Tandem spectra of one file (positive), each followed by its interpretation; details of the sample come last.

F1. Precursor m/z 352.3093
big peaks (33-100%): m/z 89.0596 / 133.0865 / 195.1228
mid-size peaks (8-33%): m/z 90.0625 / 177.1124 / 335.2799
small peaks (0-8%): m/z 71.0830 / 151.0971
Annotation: Tentatively 2-[2-[2-(2-decoxyethoxy)ethoxy]ethoxy]ethanol, CCCCCCCCCCOCCOCCOCCOCCO or a related isomer (C18H38O5, [M+NH4]+). This scan alone may not settle the call. (p = 0.54). It comes off at 655 s.
Ranked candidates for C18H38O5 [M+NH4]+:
- 2-[2-[2-(2-decoxyethoxy)ethoxy]ethoxy]ethanol, CCCCCCCCCCOCCOCCOCCOCCO, p=54%
- something else, p=46%

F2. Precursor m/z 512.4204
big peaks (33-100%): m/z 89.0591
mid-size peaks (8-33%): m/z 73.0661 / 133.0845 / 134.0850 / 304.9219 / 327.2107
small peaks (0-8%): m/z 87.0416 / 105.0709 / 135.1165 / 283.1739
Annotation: C26H58NO8+; most likely C26H54O8 as [M+NH4]+. No structure assigned. This scan alone may not settle the call. (p = 0.88). It comes off at 633 s.
Ranked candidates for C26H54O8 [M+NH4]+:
- Dodecylheptaglycol, CCCCCCCCCCCCOCCOCCOCCOCCOCCOCCOCCO, p=27%
- CCCCCCCCCCC(C)OCCOCCOCCOCCOCCOCCOCCO (in silico), p=4%
- something else, p=69%

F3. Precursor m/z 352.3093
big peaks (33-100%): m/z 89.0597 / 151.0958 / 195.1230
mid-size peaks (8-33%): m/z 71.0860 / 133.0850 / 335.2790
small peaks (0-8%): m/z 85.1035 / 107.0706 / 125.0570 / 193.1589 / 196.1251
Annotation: Tentatively 2-[2-[2-(2-decoxyethoxy)ethoxy]ethoxy]ethanol, CCCCCCCCCCOCCOCCOCCOCCO or a related isomer (C18H38O5, [M+NH4]+). This scan alone may not settle the call. (p = 0.54). It comes off at 639 s.
Ranked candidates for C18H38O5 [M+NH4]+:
- 2-[2-[2-(2-decoxyethoxy)ethoxy]ethoxy]ethanol, CCCCCCCCCCOCCOCCOCCOCCO, p=54%
- something else, p=46%

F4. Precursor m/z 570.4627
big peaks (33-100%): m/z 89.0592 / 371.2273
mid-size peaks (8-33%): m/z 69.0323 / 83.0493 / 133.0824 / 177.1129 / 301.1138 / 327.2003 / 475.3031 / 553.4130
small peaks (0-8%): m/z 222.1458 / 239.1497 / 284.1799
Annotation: Assigned ions: 371.2273 C16H35O9+, 89.0592 C4H9O2+. C29H64NO9+; most likely C29H60O9 as [M+NH4]+. No structure assigned. (p = 0.81). It comes off at 646 s.
Ranked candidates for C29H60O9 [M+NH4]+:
- CCCCCCCCCCCC(C)OCCOCCOCCOCCOCCOCCOCCOCCO, p=42%
- CCCCCCCCCCCCCOCCOCCOCCOCCOCCOCCOCCOCCO, p=4%
- CCCCCCCCCCC(CC)OCCOCCOCCOCCOCCOCCOCCOCCO (in silico), p=3%
- something else, p=51%

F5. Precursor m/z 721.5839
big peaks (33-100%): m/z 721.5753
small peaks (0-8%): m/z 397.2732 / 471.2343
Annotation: Ion formula probably C42H82NaO5S+. This ion alone may not settle the call. (p = 0.62). It comes off at 638 s.

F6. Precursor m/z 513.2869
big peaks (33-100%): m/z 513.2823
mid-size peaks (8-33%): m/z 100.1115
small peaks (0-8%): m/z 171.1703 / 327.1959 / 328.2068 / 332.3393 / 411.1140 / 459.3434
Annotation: Ion formula probably C28H42NaO7+. This ion alone may not settle the call. It comes off at 640 s.

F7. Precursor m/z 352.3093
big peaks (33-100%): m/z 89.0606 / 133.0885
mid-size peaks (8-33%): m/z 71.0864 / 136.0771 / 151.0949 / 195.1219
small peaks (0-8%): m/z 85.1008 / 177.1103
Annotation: Fragment formulas: 195.1219 C8H19O5+, 85.1008 C6H13+, 71.0864 C5H11+. Tentatively 2-[2-[2-(2-decoxyethoxy)ethoxy]ethoxy]ethanol, CCCCCCCCCCOCCOCCOCCOCCO or a related isomer (C18H38O5, [M+NH4]+). Likely class: Organooxygen compounds. (p = 0.53). It comes off at 655 s.
Ranked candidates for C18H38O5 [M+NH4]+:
- 2-[2-[2-(2-decoxyethoxy)ethoxy]ethoxy]ethanol, CCCCCCCCCCOCCOCCOCCOCCO, p=34%
- 2-[2-[2-[2-(8-methylnonoxy)ethoxy]ethoxy]ethoxy]ethanol, CC(C)CCCCCCCOCCOCCOCCOCCO, p=8%
- something else, p=58%

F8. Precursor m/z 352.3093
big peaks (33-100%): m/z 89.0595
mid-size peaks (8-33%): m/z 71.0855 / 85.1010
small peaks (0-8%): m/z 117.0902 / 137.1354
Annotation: Tentatively 2-[2-[2-(2-decoxyethoxy)ethoxy]ethoxy]ethanol, CCCCCCCCCCOCCOCCOCCOCCO or a related isomer (C18H38O5, [M+NH4]+). This scan alone may not settle the call. (p = 0.56). It comes off at 639 s.
Ranked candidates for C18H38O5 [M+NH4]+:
- 2-[2-[2-(2-decoxyethoxy)ethoxy]ethoxy]ethanol, CCCCCCCCCCOCCOCCOCCOCCO, p=56%
- something else, p=44%

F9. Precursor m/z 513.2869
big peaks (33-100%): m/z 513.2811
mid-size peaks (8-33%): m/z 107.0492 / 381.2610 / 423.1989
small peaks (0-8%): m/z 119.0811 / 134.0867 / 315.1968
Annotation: C28H42NaO7+; most likely C28H42O7 as [M+Na]+. No structure assigned. This ion alone may not settle the call. (p = 0.82). It comes off at 640 s.

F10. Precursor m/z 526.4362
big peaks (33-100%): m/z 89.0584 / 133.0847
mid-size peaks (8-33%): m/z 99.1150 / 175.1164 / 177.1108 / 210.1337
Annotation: The ion is C27H60NO8+. This scan alone may not settle the call. It comes off at 642 s.

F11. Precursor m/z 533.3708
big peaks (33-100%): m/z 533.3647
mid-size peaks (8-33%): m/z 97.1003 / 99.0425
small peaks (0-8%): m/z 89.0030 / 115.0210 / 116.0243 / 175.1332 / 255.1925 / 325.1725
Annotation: Ion formula probably C26H54NaO9+. This ion alone may not settle the call. (p = 0.61). It comes off at 658 s.

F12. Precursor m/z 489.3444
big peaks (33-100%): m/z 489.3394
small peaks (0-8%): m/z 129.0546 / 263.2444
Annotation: The ion is C24H50NaO8+. This ion alone may not settle the call. It comes off at 633 s.

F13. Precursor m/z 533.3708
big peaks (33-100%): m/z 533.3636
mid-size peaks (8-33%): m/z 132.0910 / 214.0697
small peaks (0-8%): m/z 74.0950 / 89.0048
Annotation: The ion is C26H54NaO9+. This ion alone may not settle the call. It comes off at 641 s.

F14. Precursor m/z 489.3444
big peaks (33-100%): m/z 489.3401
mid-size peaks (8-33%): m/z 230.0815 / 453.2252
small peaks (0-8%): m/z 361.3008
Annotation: Ion formula probably C24H50NaO8+. This ion alone may not settle the call. It comes off at 648 s.

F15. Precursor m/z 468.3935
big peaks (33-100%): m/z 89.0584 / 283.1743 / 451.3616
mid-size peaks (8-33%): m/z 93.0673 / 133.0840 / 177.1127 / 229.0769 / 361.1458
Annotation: Ion formula probably C24H54NO7+. This scan alone may not settle the call. (p = 0.73). It comes off at 653 s.
Ranked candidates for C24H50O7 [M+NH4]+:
- Hexaethylene glycol monododecyl ether, CCCCCCCCCCCCOCCOCCOCCOCCOCCOCCO, p=6%
- CC(C)CC(C)CC(CC(C)C)OCCOCCOCCOCCOCCOCCO, p=3%
- CCCCCCCCCCC(C)OCCOCCOCCOCCOCCOCCO (in silico), p=3%
- something else, p=88%

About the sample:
Mass spectrometer: 6560 Q-TOF LC/MS
Study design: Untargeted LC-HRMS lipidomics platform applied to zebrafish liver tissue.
Run type: pooled QC
Study: Lipidomics of zebrafish liver tissues
